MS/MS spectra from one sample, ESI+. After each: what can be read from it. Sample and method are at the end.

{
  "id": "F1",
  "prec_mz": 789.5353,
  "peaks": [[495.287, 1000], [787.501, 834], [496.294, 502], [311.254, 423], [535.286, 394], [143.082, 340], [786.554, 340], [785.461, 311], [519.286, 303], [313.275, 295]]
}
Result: Ion formula C40H78NaO13+; adduct and structure open. This ion alone may not settle the call. RT = 9.5 min

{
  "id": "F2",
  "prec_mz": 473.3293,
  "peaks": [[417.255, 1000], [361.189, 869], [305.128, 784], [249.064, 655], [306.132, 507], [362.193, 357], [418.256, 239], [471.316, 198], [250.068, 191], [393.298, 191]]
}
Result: Ion formula probably C29H45O5+. This scan alone may not settle the call. Some main peaks are unassigned, so the spectrum may be mixed. RT = 10.1 min

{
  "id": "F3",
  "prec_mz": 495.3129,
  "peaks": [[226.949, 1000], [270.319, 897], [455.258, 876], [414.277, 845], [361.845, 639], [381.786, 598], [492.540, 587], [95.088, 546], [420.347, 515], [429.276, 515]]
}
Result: Ion formula probably C29H44NaO5+. This ion alone may not settle the call. RT = 10.1 min

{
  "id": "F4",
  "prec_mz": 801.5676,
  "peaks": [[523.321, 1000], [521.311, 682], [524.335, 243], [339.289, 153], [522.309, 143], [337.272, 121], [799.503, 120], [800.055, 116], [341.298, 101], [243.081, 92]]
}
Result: Ion formula probably C44H82O10P+. RT = 11.9 min

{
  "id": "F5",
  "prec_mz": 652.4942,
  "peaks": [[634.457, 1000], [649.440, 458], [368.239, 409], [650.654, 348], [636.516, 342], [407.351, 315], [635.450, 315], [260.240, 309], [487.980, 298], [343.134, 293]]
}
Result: Ion formula probably C34H70NO10+. This scan alone may not settle the call. RT = 9.8 min

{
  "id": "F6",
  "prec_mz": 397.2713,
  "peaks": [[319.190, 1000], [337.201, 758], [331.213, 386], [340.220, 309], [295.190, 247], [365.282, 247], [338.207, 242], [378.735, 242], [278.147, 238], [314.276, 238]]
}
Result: Ion formula probably C24H38NaO3+. This ion alone may not settle the call. RT = 7.3 min

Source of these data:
Source: Cyanobacteria
Instrument: maXis
Study design: A library of chromatographic fractions from cyanobacteria collections was profiled by LC-MS/MS for molecular networking and natural product discovery. Runs are plate-well fractions plus DMSO and solvent blanks; no treatment comparison is designed.
Preparation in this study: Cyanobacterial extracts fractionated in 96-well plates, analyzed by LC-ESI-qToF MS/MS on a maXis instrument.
Sample: method: LC-ESI-qToF MS/MS, maXis
Study: Cyanobacteria
